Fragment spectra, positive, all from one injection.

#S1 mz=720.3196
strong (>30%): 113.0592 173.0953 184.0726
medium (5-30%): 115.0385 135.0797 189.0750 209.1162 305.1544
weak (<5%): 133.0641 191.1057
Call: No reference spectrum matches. Ranked ion formulas (unconfirmed): C36H50NO14+, score 0.53. Top candidate: [M+NH4]+ of C36H46O14. Under C36H50NO14+: peaks explained: 209.1162 C12H17O3+, 191.1057 C12H15O2+, 189.0750 C8H13O5+, 173.0953 C12H13O+, 135.0797 C9H11O+, 133.0641 C9H9O+, 115.0385 C5H7O3+, 113.0592 C6H9O2+. Retention 10.0 min.

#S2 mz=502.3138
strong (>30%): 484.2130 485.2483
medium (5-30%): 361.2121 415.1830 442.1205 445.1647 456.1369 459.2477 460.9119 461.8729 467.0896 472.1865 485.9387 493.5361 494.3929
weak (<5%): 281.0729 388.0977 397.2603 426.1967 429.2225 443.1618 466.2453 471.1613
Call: Ion formula probably C29H44NO6+. This scan alone may not settle the call. Some main peaks are unassigned, so the spectrum may be mixed. Retention 7.6 min.

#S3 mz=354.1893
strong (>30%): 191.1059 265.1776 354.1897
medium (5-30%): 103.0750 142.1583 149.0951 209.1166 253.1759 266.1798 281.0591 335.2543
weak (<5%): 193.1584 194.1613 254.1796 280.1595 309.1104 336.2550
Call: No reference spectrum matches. Ranked ion formulas (unconfirmed): C18H28NO6+, score 0.55. Under C18H28NO6+: peaks explained: 265.1776 C16H25O3+, 209.1166 C12H17O3+, 193.1584 C13H21O+, 191.1059 C12H15O2+, 149.0951 C10H13O+, 103.0750 C5H11O2+. Retention 9.4 min.

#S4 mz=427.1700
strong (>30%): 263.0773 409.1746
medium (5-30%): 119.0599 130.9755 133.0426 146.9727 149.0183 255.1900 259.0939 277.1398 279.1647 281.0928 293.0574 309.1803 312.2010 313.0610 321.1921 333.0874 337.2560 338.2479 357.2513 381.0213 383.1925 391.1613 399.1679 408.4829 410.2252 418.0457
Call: Ion formula probably C22H28NaO7+. Another ion of the same compound would help confirm this. Some main peaks are unassigned, so the spectrum may be mixed. Retention 7.6 min.

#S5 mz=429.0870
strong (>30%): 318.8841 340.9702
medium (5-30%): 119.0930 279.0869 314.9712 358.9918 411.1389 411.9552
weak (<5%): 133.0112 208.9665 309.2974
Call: Likely siloxane background ion. This scan alone may not settle the call. Retention 7.0 min.

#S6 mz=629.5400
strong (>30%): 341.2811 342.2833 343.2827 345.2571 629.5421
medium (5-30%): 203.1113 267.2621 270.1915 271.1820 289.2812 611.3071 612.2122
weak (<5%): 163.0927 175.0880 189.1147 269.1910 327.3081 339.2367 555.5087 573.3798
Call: Ion formula probably C41H71O4+. The selected precursor is its M+2 isotope peak. Retention 10.9 min.

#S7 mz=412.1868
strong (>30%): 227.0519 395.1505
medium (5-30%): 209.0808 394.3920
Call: Composition C21H31ClNO5+; not identified further. This scan alone may not settle the call. Retention 8.9 min.

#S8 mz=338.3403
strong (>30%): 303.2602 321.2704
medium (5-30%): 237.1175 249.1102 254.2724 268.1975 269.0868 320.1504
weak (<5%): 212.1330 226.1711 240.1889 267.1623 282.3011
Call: Composition C22H44NO+; not identified further. This scan alone may not settle the call. Some main peaks are unassigned, so the spectrum may be mixed. Retention 8.7 min.

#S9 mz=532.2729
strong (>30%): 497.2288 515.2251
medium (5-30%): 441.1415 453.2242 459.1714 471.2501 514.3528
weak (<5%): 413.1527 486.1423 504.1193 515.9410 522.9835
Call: Ion formula probably C25H42NO11+. Another ion of the same compound would help confirm this. Some main peaks are unassigned, so the spectrum may be mixed. Retention 8.7 min.

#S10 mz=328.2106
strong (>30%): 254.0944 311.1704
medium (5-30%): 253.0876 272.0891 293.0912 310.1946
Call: Ion formula probably C17H30NO5+. This scan alone may not settle the call. Retention 9.0 min.

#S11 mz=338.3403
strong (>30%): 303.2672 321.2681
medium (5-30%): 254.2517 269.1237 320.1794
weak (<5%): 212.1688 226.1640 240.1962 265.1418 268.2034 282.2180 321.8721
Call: Composition C22H44NO+; not identified further. This scan alone may not settle the call. Some main peaks are unassigned, so the spectrum may be mixed. Retention 9.9 min.

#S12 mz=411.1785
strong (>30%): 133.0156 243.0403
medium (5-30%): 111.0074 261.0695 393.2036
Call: Ion formula probably C24H27O6+. This scan alone may not settle the call. Some main peaks are unassigned, so the spectrum may be mixed. Retention 9.8 min.

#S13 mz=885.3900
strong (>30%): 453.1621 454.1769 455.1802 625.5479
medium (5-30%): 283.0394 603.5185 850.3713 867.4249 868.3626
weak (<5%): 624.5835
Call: Ion formula probably C48H60NaO14+. The selected precursor is its M+2 isotope peak. Retention 10.1 min.

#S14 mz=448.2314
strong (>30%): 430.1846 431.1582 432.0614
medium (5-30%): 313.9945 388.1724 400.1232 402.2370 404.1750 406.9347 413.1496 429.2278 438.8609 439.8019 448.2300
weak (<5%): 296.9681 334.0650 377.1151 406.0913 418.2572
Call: Ion formula probably C24H34NO7+. Another ion of the same compound would help confirm this. Some main peaks are unassigned, so the spectrum may be mixed. Retention 7.8 min.

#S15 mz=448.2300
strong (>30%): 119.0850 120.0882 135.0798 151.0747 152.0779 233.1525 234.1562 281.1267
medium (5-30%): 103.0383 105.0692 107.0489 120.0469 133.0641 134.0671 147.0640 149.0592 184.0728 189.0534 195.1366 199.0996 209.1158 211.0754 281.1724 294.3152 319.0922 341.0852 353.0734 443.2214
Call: Ion C24H34NO7+, likely [M+NH4]+ of C24H30O7; structure open. This scan alone may not settle the call. Retention 9.3 min.
Peak assignments: 281.1724 C16H25O4+ | 233.1525 C15H21O2+ | 211.0754 C14H11O2+ | 209.1158 C12H17O3+ | 195.1366 C12H19O2+ | 189.0534 C11H9O3+ | 151.0747 C9H11O2+ | 149.0592 C9H9O2+ | 147.0640 C6H11O4+ | 135.0798 C9H11O+ | 133.0641 C9H9O+ | 119.0850 C9H11+ | 107.0489 C7H7O+ | 105.0692 C8H9+ | 103.0383 C4H7O3+

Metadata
Species: Homo sapiens
MS platform: LTQ Orbitrap Velos
Preparation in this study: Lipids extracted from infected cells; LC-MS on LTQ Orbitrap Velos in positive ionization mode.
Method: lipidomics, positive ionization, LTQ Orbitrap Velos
Treatment: mock infection
Time: 60 h post-infection
Material: cells
Strain: 2B4
Dose: MOI 5
Data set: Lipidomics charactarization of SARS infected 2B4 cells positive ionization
